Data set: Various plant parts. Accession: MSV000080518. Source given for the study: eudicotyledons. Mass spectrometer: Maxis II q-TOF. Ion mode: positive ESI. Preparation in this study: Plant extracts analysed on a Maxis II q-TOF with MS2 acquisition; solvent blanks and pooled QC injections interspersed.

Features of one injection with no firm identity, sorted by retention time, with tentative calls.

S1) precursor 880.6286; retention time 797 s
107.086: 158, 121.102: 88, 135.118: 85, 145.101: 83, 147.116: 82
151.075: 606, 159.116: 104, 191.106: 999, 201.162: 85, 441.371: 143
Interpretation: By mass alone: 145.101 C11H13+, 107.086 C8H11+. No formula scored well. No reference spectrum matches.

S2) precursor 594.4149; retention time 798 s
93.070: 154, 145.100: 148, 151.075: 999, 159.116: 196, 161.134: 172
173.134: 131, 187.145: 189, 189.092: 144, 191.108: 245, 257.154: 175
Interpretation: By mass alone: 93.070 C7H9+. No formula scored well. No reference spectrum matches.

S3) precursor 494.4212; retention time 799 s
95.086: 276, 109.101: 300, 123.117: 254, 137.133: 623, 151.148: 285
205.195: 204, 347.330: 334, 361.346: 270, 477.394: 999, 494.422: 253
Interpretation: C30H56NO4+; most likely C30H52O4 as [M+NH4]+. No structure assigned.
Peak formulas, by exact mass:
494.422 C30H56NO4+ (precursor)
477.394 C30H53O4+ (NH3 lost)
361.346 C25H45O+
347.330 C24H43O+
205.195 C15H25+
151.148 C11H19+
137.133 C10H17+
109.101 C8H13+
95.086 C7H11+

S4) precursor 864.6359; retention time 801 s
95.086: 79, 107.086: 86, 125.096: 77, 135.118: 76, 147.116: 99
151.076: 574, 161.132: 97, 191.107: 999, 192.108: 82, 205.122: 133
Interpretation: By mass alone: 151.076 C9H11O2+, 125.096 C8H13O+, 107.086 C8H11+, 95.086 C7H11+. No formula scored well. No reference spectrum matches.

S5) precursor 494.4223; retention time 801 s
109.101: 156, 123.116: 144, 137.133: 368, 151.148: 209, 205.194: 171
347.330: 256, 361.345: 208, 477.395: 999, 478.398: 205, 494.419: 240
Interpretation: C30H56NO4+; most likely C30H52O4 as [M+NH4]+. No structure assigned.
Peak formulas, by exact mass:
494.419 C30H56NO4+ (precursor)
477.395 C30H53O4+ (NH3 lost)
361.345 C25H45O+
347.330 C24H43O+
205.194 C15H25+
151.148 C11H19+
137.133 C10H17+
109.101 C8H13+

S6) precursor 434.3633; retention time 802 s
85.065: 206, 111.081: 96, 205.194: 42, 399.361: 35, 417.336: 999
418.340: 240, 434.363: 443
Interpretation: Best ion formula, uncertain: C27H48NO3+.
Peak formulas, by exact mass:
434.363 C27H48NO3+ (precursor)
417.336 C27H45O3+ (NH3 lost)
111.081 C7H11O+
85.065 C5H9O+

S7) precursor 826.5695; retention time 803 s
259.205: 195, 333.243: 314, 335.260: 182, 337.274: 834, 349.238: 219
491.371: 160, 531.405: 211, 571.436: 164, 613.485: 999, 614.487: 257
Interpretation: No formula scored well. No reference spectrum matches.

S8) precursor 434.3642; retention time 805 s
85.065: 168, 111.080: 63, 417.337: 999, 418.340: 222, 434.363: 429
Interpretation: Best ion formula, uncertain: C27H48NO3+.
Peak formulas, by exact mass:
434.363 C27H48NO3+ (precursor)
417.337 C27H45O3+ (NH3 lost)
111.080 C7H11O+
85.065 C5H9O+

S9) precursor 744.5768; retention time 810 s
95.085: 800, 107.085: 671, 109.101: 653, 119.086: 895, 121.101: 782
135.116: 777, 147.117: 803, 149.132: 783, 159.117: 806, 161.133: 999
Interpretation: Best ion formula, uncertain: C45H78NO7+.
Peak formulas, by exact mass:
119.086 C9H11+
109.101 C8H13+
107.085 C8H11+
95.085 C7H11+

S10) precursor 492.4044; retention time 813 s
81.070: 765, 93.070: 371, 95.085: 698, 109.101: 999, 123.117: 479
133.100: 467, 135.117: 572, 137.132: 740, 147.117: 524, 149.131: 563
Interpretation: C30H54NO4+; most likely C30H50O4 as [M+NH4]+. No structure assigned.
Peak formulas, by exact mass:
137.132 C10H17+
109.101 C8H13+
95.085 C7H11+
93.070 C7H9+
81.070 C6H9+
Possible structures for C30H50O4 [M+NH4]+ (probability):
eichlerianic acid, C=C(C)C1CCC2(C)C(CCC3C(C4(C)CCC(C(C)(C)O)O4)CCC32C)C1(C)CCC(=O)O: 0.34
CC(C)=CCCC(C)=CCCC(C)=CCCC=C(C)CC=CC1(C)CCC(C(C)(C)OO)OO1: 0.05
C=C(C)C(=O)CCC(C)(O)C1CCC2(C)C1C(O)CC1C3(C)CCC(O)C(C)(C)C3CCC12C: 0.05
other: 0.56

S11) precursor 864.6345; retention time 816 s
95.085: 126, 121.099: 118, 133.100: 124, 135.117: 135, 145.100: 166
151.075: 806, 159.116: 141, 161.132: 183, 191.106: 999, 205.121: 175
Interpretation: By mass alone: 95.085 C7H11+. No formula scored well. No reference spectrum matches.

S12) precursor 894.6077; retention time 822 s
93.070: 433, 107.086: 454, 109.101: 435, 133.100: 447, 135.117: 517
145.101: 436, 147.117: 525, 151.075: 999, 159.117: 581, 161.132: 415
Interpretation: By mass alone: 145.101 C11H13+, 109.101 C8H13+, 107.086 C8H11+, 93.070 C7H9+. No formula scored well. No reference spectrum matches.

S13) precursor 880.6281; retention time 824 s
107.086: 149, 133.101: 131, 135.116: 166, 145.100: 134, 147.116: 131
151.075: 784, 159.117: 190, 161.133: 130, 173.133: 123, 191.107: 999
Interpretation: By mass alone: 173.133 C13H17+, 107.086 C8H11+. No formula scored well. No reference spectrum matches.

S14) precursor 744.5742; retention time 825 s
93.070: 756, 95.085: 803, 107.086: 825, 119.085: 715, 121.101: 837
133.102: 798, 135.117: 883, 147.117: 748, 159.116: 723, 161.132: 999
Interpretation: Best ion formula, uncertain: C45H78NO7+.
Peak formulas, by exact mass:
119.085 C9H11+
107.086 C8H11+
95.085 C7H11+
93.070 C7H9+

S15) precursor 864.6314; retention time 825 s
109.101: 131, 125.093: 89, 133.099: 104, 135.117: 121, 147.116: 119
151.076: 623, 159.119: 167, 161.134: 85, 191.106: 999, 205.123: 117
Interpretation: By mass alone: 151.076 C9H11O2+, 109.101 C8H13+. No formula scored well. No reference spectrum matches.

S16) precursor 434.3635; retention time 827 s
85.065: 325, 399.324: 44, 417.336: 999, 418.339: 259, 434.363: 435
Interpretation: Best ion formula, uncertain: C27H48NO3+.
Peak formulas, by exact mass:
434.363 C27H48NO3+ (precursor)
417.336 C27H45O3+ (NH3 lost)
399.324 C27H43O2+ (H2O + NH3 lost)
85.065 C5H9O+

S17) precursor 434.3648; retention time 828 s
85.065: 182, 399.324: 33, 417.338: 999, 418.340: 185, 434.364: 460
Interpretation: Best ion formula, uncertain: C27H48NO3+.
Peak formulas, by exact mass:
434.364 C27H48NO3+ (precursor)
417.338 C27H45O3+ (NH3 lost)
85.065 C5H9O+

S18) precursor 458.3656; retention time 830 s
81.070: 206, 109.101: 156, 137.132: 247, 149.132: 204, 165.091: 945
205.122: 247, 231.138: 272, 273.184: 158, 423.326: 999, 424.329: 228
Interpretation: By mass alone: 137.132 C10H17+, 109.101 C8H13+, 81.070 C6H9+. No formula scored well. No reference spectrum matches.

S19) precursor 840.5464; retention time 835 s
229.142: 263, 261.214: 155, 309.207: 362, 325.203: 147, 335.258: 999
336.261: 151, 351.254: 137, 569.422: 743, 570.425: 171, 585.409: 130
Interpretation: Best ion formula, uncertain: C45H78NO13+.
Peak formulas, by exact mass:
569.422 C36H57O5+
351.254 C21H35O4+
335.258 C21H35O3+
325.203 C21H27NO2+•
309.207 C18H29O4+
229.142 C12H21O4+

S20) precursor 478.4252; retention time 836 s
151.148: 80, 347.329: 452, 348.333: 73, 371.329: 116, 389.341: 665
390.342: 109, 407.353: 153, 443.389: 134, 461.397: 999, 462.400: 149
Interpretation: C30H56NO3+; most likely C30H52O3 as [M+NH4]+. No structure assigned.
Peak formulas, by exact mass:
461.397 C30H53O3+ (NH3 lost)
443.389 C30H51O2+ (H2O + NH3 lost)
407.353 C26H47O3+ (C4H9N lost)
389.341 C26H45O2+ (C4H11NO lost)
151.148 C11H19+

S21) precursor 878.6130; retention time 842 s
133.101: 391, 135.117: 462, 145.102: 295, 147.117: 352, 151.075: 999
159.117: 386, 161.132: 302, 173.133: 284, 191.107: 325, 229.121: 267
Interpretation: By mass alone: 173.133 C13H17+, 145.102 C11H13+. No formula scored well. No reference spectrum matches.

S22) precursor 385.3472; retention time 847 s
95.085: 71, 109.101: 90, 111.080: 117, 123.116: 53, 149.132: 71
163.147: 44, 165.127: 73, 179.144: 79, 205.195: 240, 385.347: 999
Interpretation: C27H45O+; most likely C27H44O as [M+H]+. No structure assigned.
Peak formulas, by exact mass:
385.347 C27H45O+ (precursor)
205.195 C15H25+
179.144 C12H19O+
165.127 C11H17O+
111.080 C7H11O+
109.101 C8H13+
95.085 C7H11+

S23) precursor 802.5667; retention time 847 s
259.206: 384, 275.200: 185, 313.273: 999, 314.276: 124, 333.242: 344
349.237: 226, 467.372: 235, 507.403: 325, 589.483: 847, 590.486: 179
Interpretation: No formula scored well. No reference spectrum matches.

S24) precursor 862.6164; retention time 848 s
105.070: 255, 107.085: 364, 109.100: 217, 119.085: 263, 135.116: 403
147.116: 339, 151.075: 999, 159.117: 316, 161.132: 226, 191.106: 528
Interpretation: By mass alone: 119.085 C9H11+, 105.070 C8H9+. No formula scored well. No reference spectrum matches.

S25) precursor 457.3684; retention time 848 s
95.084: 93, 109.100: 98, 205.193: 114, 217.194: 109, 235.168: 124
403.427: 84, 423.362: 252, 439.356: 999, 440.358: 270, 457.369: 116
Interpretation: Ion formula C30H49O3+; adduct and structure open. This scan alone may not settle the call.
Peak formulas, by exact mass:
457.369 C30H49O3+ (precursor)
439.356 C30H47O2+ (H2O lost)
235.168 C15H23O2+

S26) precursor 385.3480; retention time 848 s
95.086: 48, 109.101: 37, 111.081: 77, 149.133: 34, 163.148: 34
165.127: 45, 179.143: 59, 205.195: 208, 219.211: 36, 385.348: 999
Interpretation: C27H45O+; most likely C27H44O as [M+H]+. No structure assigned.
Peak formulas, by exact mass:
385.348 C27H45O+ (precursor)
219.211 C16H27+
205.195 C15H25+
179.143 C12H19O+
165.127 C11H17O+
111.081 C7H11O+
109.101 C8H13+
95.086 C7H11+

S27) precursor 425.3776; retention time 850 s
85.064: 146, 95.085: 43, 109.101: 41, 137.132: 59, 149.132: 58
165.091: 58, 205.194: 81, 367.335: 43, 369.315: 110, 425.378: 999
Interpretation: C30H49O+; most likely C30H48O as [M+H]+. No structure assigned.
Peak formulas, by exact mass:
425.378 C30H49O+ (precursor)
369.315 C26H41O+ (C4H8 lost)
367.335 C27H43+ (C3H6O lost)
137.132 C10H17+
109.101 C8H13+
95.085 C7H11+
85.064 C5H9O+
Possible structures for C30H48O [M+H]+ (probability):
Hancolupenone, CC(C)C1CCC2(C)CCC3(C)C4CCC5C(C)(C)C(=O)CCC5(C)C4=CCC3(C)C12: 0.06
Cycloartenone, CC(C)=CCCC(C)C1CCC2(C)C3CCC4C(C)(C)C(=O)CCC45CC35CCC12C: 0.05
Tirucalla-7,24-dien-3-one, CC(C)=CCCC(C)C1CCC2(C)C3=CCC4C(C)(C)C(=O)CCC4(C)C3CCC12C: 0.04
other: 0.85

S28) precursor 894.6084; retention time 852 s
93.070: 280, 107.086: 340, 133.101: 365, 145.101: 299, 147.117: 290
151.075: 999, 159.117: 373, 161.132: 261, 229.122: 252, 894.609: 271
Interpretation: By mass alone: 145.101 C11H13+, 107.086 C8H11+, 93.070 C7H9+. No formula scored well. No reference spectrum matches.

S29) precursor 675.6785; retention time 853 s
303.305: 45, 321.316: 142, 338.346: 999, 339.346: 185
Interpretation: Ion formula C44H87N2O2+; adduct and structure open. Some main peaks are unassigned, so the spectrum may be mixed.

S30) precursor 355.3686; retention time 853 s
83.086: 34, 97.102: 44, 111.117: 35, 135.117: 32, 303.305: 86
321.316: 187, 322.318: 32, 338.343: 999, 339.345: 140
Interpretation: Best ion formula, uncertain: C22H47N2O+.

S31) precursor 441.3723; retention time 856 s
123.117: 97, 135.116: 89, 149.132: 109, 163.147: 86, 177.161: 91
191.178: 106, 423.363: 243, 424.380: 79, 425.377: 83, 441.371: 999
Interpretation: Ion formula C30H49O2+; adduct and structure open.

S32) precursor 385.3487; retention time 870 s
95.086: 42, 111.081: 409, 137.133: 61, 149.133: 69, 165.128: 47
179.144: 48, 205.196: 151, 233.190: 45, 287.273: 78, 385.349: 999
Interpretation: By mass alone: 165.128 C11H17O+, 137.133 C10H17+, 111.081 C7H11O+, 95.086 C7H11+. No formula scored well. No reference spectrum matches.

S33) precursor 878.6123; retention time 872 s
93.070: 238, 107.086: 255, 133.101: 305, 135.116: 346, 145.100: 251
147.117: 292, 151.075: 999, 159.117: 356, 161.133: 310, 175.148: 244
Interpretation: By mass alone: 145.100 C11H13+, 107.086 C8H11+, 93.070 C7H9+. No formula scored well. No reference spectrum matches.

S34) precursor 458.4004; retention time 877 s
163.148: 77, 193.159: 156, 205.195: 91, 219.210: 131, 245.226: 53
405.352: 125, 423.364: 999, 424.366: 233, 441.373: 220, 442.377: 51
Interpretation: C30H52NO2+; most likely C30H48O2 as [M+NH4]+. No structure assigned.
